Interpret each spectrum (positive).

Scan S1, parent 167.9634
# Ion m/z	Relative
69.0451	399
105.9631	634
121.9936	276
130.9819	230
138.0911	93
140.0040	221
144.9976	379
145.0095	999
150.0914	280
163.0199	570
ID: Formula: undetermined. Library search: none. It comes off at 16 s.

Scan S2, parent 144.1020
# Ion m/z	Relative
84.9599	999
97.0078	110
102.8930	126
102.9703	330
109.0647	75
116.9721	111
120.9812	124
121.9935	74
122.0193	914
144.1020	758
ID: Best ion formula, uncertain: C7H14NO2+. Some main peaks are unassigned, so the spectrum may be mixed. It comes off at 18 s.

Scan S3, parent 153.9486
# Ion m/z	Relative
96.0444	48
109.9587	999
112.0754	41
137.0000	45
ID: Likely inorganic or metal-containing ion. It comes off at 19 s.

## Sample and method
Source given for the study: environmental samples
MS platform: Q Exactive
Method: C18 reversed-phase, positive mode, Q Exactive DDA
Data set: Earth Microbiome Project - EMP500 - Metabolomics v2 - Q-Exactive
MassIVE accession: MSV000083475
